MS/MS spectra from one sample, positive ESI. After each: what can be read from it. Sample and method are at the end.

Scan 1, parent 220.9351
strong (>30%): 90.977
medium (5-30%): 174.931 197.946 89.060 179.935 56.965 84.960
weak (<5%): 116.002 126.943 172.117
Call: Likely inorganic or metal-containing ion. Energy setting: 30.

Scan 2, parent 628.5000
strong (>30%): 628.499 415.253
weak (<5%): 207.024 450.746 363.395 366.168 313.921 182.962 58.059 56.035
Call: Ion C32H70NO10+, likely [M+NH4]+ of C32H66O10; structure open. A better scan would help confirm this. Energy setting: 10.
Annotated peaks: 628.499 C32H70NO10+ precursor; 415.253 C18H39O10+
Structure candidates for C32H66O10 [M+NH4]+, most likely first: 31% CCCCCCCCCCCCCCOCCOCCOCCOCCOCCOCCOCCOCCOCCO; 3% CCCCCCCCCCCCC(C)OCCOCCOCCOCCOCCOCCOCCOCCOCCO (in silico); 66% not listed

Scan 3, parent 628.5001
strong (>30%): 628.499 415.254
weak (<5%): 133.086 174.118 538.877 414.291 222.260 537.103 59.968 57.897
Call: Ion C32H70NO10+, likely [M+NH4]+ of C32H66O10; structure open. Energy setting: 10.
Annotated peaks: 628.499 C32H70NO10+ precursor; 415.254 C18H39O10+; 133.086 C6H13O3+
Structure candidates for C32H66O10 [M+NH4]+, most likely first: 38% CCCCCCCCCCCCCCOCCOCCOCCOCCOCCOCCOCCOCCOCCO; 62% not listed

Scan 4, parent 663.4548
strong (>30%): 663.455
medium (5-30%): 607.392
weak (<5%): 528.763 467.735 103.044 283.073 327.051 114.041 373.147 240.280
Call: Ion formula probably C42H64O4P+. Energy setting: 10.

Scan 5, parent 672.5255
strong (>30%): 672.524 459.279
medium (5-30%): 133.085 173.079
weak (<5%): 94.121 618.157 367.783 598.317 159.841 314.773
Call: Ion formula probably C34H74NO11+. A better scan would help confirm this. Energy setting: 10.

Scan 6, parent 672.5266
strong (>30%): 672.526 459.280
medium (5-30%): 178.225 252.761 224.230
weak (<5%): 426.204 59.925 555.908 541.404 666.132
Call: Ion formula probably C34H74NO11+. A better scan would help confirm this. Energy setting: 10.
Annotated peaks: 672.526 C34H74NO11+ precursor; 459.280 C20H43O11+
Structure candidates for C34H70O11 [M+NH4]+, most likely first: 11% CCCCCCCCCCCCCCOCCOCCOCCOCCOCCOCCOCCOCCOCCOCCO; 89% not listed

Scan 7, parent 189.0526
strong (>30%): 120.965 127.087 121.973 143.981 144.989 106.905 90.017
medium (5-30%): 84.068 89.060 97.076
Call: Likely inorganic or metal-containing ion. A better scan would help confirm this. Energy setting: 30.

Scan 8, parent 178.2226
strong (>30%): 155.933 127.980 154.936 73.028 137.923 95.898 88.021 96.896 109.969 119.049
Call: Formula: undetermined. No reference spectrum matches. Energy setting: 30.

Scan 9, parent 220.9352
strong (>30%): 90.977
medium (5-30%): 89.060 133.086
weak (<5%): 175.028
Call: Likely inorganic or metal-containing ion. A better scan would help confirm this. Energy setting: 15.

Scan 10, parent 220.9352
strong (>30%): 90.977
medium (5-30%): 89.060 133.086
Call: Likely inorganic or metal-containing ion. A better scan would help confirm this. Energy setting: 15.

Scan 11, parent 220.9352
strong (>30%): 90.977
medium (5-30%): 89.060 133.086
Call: Likely inorganic or metal-containing ion. A better scan would help confirm this. Energy setting: 15.

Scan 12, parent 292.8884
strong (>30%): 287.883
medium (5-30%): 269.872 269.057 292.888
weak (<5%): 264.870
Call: Likely inorganic or metal-containing ion. Energy setting: 15.

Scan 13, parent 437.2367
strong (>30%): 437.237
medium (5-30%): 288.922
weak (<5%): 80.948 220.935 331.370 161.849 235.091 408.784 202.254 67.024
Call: The ion is C18H38NaO10+. Another ion of the same compound would help confirm this. Energy setting: 15.

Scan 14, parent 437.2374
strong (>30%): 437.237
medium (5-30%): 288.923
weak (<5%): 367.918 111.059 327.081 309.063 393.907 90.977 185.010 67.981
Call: The ion is C18H38NaO10+. Another ion of the same compound would help confirm this. Energy setting: 15.

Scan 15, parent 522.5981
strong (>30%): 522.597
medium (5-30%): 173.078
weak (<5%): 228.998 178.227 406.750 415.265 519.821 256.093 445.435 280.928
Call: The ion is C36H76N+. A better scan would help confirm this. Energy setting: 15.

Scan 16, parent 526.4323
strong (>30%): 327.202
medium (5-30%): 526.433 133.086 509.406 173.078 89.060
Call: Ion C27H60NO8+, likely [M+NH4]+ of C27H56O8; structure open. Likely class: Organooxygen compounds. Energy setting: 15.
Annotated peaks: 526.433 C27H60NO8+ precursor; 509.406 C27H57O8+; 327.202 C14H31O8+

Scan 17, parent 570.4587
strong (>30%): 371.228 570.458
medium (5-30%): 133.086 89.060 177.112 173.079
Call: Ion formula probably C29H64NO9+. This spectrum alone may not be enough to confirm it. Energy setting: 15.
Annotated peaks: 570.458 C29H64NO9+ precursor; 371.228 C16H35O9+; 177.112 C8H17O4+; 133.086 C6H13O3+; 89.060 C4H9O2+

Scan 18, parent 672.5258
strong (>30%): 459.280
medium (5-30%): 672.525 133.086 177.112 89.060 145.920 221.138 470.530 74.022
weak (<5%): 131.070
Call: Ion formula probably C34H74NO11+. A better scan would help confirm this. Energy setting: 15.
Annotated peaks: 672.525 C34H74NO11+ precursor; 459.280 C20H43O11+; 221.138 C10H21O5+; 177.112 C8H17O4+; 133.086 C6H13O3+; 131.070 C6H11O3+; 89.060 C4H9O2+
Structure candidates for C34H70O11 [M+NH4]+, most likely first: 11% CCCCCCCCCCCCCCOCCOCCOCCOCCOCCOCCOCCOCCOCCOCCO; 89% not listed

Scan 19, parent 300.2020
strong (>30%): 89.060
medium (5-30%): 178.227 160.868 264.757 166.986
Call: [M+NH4]+ of C12H26O7, probably Hexaethylene glycol, OCCOCCOCCOCCOCCOCCO. A better scan would help confirm this. Energy setting: 60.
Annotated peaks: 89.060 C4H9O2+ from *CCOCCO
Structure candidates for C12H26O7 [M+NH4]+, most likely first: 83% Hexaethylene glycol, OCCOCCOCCOCCOCCOCCO; 17% not listed

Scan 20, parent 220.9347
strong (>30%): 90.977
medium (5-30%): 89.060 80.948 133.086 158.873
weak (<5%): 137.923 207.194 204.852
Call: Likely inorganic or metal-containing ion. A better scan would help confirm this. Energy setting: 20.

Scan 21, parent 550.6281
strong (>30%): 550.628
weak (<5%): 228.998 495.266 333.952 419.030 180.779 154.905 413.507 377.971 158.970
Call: Likely inorganic or metal-containing ion. Energy setting: 25.

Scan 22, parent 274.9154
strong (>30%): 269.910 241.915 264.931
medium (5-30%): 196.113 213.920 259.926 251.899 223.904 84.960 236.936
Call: Likely inorganic or metal-containing ion. Energy setting: 20.

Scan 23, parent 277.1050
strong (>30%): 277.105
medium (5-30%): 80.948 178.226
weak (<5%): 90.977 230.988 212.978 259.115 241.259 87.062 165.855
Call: The ion is C10H22KO6+. Another ion of the same compound would help confirm this. Energy setting: 20.

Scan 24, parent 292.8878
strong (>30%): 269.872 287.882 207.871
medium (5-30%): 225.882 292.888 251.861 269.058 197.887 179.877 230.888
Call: Likely inorganic or metal-containing ion. Energy setting: 20.

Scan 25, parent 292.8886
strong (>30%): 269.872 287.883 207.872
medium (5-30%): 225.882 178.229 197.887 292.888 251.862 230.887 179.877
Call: Likely inorganic or metal-containing ion. Energy setting: 20.

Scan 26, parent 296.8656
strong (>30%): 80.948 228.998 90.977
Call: Likely inorganic or metal-containing ion. Energy setting: 20.

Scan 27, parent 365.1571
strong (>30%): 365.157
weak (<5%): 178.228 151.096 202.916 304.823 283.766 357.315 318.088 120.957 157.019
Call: Ion formula probably C14H30KO8+. Another ion of the same compound would help confirm this. Energy setting: 20.

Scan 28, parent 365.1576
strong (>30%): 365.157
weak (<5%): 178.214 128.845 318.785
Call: Ion formula probably C14H30KO8+. Another ion of the same compound would help confirm this. Energy setting: 20.

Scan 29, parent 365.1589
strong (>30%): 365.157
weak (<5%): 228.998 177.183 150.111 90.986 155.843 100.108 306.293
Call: Ion formula probably C14H30KO8+. Another ion of the same compound would help confirm this. Energy setting: 20.

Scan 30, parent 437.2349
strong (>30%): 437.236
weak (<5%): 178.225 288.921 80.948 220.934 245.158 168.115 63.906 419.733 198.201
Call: The ion is C18H38NaO10+. Another ion of the same compound would help confirm this. Energy setting: 20.

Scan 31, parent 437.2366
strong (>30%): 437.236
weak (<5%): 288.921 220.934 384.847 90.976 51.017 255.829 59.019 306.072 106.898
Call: The ion is C18H38NaO10+. Another ion of the same compound would help confirm this. Energy setting: 20.

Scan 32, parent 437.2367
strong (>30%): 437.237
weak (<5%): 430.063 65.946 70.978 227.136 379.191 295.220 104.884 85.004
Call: The ion is C18H38NaO10+. Another ion of the same compound would help confirm this. Energy setting: 20.

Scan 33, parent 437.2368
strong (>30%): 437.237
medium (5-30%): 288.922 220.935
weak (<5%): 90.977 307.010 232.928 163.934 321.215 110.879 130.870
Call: The ion is C18H38NaO10+. Another ion of the same compound would help confirm this. Energy setting: 20.

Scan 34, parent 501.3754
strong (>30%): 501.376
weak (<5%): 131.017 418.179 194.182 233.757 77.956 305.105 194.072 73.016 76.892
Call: Ion formula probably C26H54NaO7+. Another ion of the same compound would help confirm this. Energy setting: 20.

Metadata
Species named by the depositors: Homo sapiens
Dataset: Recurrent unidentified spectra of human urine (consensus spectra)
